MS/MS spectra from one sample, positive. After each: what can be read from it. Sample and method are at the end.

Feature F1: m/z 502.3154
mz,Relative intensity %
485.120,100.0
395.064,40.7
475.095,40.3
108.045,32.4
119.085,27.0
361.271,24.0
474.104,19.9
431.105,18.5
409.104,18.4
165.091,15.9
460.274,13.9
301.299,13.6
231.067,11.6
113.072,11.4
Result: Ion formula probably C29H44NO6+. A better scan would help confirm this. tR 2.8 min.

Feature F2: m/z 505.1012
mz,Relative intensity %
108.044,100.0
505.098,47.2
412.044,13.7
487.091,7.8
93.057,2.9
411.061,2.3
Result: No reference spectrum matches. Formula candidates: C29H17N2O7+ 0.12. tR 2.9 min.

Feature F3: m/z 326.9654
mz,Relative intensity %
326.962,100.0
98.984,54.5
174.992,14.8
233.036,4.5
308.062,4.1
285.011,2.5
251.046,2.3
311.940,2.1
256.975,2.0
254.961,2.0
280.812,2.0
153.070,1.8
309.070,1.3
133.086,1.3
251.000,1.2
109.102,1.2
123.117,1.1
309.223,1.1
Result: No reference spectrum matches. Formula: undetermined. tR 2.9 min.

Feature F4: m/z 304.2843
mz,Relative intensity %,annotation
304.284,100.0,C17H38NO3+ (precursor)
256.263,59.9,C16H34NO+
122.081,21.5,C4H12NO3+
232.039,8.4,
118.086,5.6,C5H12NO2+
175.002,5.4,
204.044,4.6,
286.274,4.1,C17H36NO2+
215.127,3.1,
220.039,2.7,
91.054,2.0,
212.237,2.0,
276.028,1.2,
Result: Tentatively N,N-bis(2-hydroxyethyl)tridecan-1-amine oxide, CCCCCCCCCCCCC[N+]([O-])(CCO)CCO or a related isomer (C17H37NO3, [M+H]+). tR 2.9 min.
Structure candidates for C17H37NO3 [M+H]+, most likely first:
  N,N-bis(2-hydroxyethyl)tridecan-1-amine oxide, CCCCCCCCCCCCC[N+]([O-])(CCO)CCO, p=66%
  CC(C)CCCCCCCCCC[N+]([O-])(CCO)CCO (in silico), p=3%
  none of these, p=31%

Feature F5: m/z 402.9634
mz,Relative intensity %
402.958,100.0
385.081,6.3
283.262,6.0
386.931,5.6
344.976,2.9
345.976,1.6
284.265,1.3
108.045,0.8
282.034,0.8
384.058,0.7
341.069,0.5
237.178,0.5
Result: Reads as inorganic or metal-containing ion. A better scan would help confirm this. tR 3.1 min.

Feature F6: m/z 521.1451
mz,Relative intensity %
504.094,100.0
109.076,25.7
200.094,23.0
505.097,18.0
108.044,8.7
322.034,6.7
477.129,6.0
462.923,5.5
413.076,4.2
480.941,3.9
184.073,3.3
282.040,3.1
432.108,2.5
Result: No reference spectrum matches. Formula: undetermined. By mass alone: 109.076 C6H9N2+, 108.044 C6H6NO+. tR 3.1 min.

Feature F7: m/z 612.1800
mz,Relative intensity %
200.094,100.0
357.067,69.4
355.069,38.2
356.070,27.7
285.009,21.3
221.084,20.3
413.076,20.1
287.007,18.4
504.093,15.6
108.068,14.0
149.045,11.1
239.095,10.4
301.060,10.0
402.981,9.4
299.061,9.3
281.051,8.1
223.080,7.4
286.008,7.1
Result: Reads as siloxane background ion. A better scan would help confirm this. tR 3.2 min.

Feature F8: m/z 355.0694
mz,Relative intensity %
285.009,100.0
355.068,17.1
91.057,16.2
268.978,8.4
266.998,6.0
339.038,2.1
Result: Reads as siloxane background ion. tR 3.3 min.

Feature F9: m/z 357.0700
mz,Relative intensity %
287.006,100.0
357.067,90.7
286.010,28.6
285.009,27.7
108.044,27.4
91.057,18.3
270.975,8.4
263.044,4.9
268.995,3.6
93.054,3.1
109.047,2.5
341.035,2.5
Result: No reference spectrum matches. Formula candidates: C18H14FN2O3S+ 0.09. tR 3.5 min.

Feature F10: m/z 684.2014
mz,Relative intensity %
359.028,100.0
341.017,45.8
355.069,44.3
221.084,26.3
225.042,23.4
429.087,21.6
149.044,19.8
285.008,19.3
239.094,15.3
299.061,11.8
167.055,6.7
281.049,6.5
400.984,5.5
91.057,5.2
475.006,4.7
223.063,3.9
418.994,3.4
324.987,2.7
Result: Reads as siloxane background ion. tR 3.6 min.

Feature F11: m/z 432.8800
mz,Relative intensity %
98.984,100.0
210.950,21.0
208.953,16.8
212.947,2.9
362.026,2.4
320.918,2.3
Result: Reads as inorganic or metal-containing ion. tR 3.7 min.

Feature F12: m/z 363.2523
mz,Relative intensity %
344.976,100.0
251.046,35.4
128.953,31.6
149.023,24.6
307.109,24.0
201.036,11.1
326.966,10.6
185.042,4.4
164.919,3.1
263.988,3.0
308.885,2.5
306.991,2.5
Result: Ion formula probably C22H35O4+. Some main peaks are unassigned, so the spectrum may be mixed. tR 3.8 min.

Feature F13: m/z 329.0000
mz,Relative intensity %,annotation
98.984,100.0,C2H4KO2+
174.992,17.8,
268.978,11.2,
158.964,7.5,
176.989,7.1,C6H6KN2S+
151.072,6.2,
310.039,5.6,
311.043,2.8,
187.112,2.8,
96.995,2.5,
Result: Ion formula probably C10H14KN2O4S2+. tR 3.9 min.
Structure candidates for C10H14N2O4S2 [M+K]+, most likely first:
  sultiame, NS(=O)(=O)c1ccc(N2CCCCS2(=O)=O)cc1, p=42%
  none of these, p=58%

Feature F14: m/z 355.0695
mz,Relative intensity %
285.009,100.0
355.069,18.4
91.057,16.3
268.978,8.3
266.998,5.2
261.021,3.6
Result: Reads as siloxane background ion. tR 4.3 min.

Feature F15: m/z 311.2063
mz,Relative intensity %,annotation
133.086,100.0,C6H13O3+
147.101,22.9,C7H15O3+
103.075,22.5,C5H11O2+
177.112,8.8,C8H17O4+
151.096,5.9,C6H15O4+
191.128,5.9,C9H19O4+
165.091,5.5,C10H13O2+
237.112,4.4,
195.121,4.2,
101.060,4.0,
253.164,3.4,
95.085,2.4,
99.080,2.3,
209.139,2.2,
209.116,2.0,
Result: C14H31O7+; most likely C14H30O7 as [M+H]+. No structure assigned. Class: Organooxygen compounds. tR 4.4 min.
Structure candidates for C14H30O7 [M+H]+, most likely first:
  COCCOCCOCCOCCOCCOCCOC, p=24%
  OCCCOCCOCCOCCOCCOCCCO, p=6%
  CC(O)COC(C)COCCOCCOCCOCCO (in silico), p=3%
  CC(O)COCCOCCOCCOCCOCC(C)O (in silico), p=3%
  none of these, p=64%

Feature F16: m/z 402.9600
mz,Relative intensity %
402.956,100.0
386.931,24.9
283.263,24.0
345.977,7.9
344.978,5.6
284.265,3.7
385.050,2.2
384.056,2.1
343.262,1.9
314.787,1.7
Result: Reads as inorganic or metal-containing ion. A better scan would help confirm this. tR 4.5 min.

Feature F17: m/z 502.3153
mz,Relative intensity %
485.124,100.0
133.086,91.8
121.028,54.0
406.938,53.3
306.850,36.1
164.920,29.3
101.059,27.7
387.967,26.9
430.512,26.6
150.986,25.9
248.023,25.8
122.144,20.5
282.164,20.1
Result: Ion formula probably C29H44NO6+. A better scan would help confirm this. tR 4.8 min.

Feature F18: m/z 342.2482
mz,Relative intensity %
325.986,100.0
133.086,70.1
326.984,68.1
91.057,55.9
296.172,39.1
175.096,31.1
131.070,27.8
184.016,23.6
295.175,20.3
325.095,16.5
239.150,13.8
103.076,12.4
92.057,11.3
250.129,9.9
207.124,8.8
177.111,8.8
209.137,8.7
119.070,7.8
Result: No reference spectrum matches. Formula: undetermined. By mass alone: 131.070 C6H11O3+, 119.070 C5H11O3+, 103.076 C5H11O2+. tR 4.8 min.

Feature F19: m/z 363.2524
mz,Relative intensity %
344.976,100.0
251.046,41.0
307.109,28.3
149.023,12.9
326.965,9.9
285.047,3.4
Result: Ion formula probably C22H35O4+. Some main peaks are unassigned, so the spectrum may be mixed. tR 4.8 min.

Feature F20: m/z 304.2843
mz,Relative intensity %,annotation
304.284,100.0,C17H38NO3+ (precursor)
256.263,11.5,C16H34NO+
122.081,9.8,C4H12NO3+
145.974,2.2,
163.985,1.7,
286.275,1.5,C17H36NO2+
164.920,1.3,
118.086,0.8,C5H12NO2+
215.128,0.8,
286.104,0.7,
286.122,0.7,
207.974,0.5,
Result: Tentatively N,N-bis(2-hydroxyethyl)tridecan-1-amine oxide, CCCCCCCCCCCCC[N+]([O-])(CCO)CCO or a related isomer (C17H37NO3, [M+H]+). Class: Organonitrogen compounds. tR 5.0 min.
Structure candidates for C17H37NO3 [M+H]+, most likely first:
  N,N-bis(2-hydroxyethyl)tridecan-1-amine oxide, CCCCCCCCCCCCC[N+]([O-])(CCO)CCO, p=38%
  none of these, p=62%

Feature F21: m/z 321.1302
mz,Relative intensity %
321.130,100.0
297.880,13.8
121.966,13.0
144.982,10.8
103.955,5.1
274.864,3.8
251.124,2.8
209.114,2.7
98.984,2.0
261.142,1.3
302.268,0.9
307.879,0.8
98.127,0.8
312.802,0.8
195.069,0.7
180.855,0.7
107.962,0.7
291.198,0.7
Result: Ion formula probably C15H22NaO6+. A better scan would help confirm this. tR 5.1 min.

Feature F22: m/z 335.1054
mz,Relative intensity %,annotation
160.042,100.0,C6H10NO2S+
176.070,64.2,C10H10NO2+
335.108,35.1,C16H19N2O4S+ (precursor)
265.140,34.7,
280.812,19.3,
212.897,18.0,
316.268,16.9,
189.069,16.8,
99.080,10.6,C6H11O+
235.912,9.0,
247.129,8.2,
210.898,8.0,
282.809,7.1,
271.037,7.0,
91.054,6.3,C7H7+
315.927,6.3,
237.910,5.9,
312.792,5.6,
Result: Tentatively Penicillin G, CC1(C)SC2C(NC(=O)Cc3ccccc3)C(=O)N2C1C(=O)O or a related isomer (C16H18N2O4S, [M+H]+). tR 5.1 min.
Structure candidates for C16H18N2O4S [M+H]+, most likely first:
  Penicillin G, CC1(C)SC2C(NC(=O)Cc3ccccc3)C(=O)N2C1C(=O)O, p=56%
  none of these, p=44%

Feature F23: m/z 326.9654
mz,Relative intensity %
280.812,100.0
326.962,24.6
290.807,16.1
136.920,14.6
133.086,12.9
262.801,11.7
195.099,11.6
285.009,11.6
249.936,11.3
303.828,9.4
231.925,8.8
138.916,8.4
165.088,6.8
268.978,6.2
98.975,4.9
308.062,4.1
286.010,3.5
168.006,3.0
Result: Reads as inorganic or metal-containing ion. tR 5.2 min.

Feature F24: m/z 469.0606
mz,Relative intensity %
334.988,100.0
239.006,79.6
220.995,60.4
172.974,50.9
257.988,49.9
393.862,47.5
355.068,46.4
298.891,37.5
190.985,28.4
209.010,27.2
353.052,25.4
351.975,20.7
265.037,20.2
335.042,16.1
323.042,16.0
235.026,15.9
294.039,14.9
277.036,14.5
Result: Reads as metal adduct ion. tR 5.2 min.

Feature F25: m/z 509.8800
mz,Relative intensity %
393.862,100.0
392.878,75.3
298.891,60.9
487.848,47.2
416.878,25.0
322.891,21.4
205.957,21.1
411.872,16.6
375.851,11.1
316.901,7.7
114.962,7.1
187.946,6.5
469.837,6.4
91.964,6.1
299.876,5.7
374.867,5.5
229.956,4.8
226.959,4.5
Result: Reads as inorganic or metal-containing ion. tR 5.3 min.

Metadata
Organism: Homo sapiens
Instrument: LTQ Orbitrap Velos
Preparation in this study: Lipids extracted from infected cells; LC-MS on LTQ Orbitrap Velos in positive ionization mode.
Material: cells
Dose: MOI 5
Strain: 2B4
Method: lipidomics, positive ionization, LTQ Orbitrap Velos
Time: 60 h post-infection
Treatment: mock infection
Project: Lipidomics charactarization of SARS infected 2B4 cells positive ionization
